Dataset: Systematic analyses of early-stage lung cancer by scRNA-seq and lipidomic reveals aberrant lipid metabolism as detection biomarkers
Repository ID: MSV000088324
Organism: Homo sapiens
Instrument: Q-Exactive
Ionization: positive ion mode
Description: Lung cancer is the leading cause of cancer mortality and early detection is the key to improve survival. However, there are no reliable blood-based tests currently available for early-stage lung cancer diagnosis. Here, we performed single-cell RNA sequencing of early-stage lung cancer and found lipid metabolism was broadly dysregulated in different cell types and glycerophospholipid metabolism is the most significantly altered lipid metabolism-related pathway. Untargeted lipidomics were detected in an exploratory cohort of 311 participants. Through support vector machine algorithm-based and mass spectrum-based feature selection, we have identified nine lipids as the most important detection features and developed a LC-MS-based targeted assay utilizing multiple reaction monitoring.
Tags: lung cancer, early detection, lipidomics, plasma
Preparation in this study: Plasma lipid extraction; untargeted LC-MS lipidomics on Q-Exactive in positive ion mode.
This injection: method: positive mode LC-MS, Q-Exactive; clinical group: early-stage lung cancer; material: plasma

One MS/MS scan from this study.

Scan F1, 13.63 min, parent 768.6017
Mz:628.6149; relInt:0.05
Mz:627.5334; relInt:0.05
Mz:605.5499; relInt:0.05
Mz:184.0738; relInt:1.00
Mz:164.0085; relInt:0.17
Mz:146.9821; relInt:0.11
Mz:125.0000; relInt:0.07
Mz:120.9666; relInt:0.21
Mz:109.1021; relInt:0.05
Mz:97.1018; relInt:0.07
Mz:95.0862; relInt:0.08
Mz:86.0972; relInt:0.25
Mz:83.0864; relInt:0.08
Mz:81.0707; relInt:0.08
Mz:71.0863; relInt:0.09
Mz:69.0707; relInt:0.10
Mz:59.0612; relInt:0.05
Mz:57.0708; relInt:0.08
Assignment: Low-mass fragments fit 109.1021 C8H13+, 97.1018 C7H13+, 95.0862 C7H11+, 86.0972 C5H12N+, 83.0864 C6H11+, 81.0707 C6H9+, 71.0863 C5H11+, 69.0707 C5H9+, 57.0708 C4H9+.
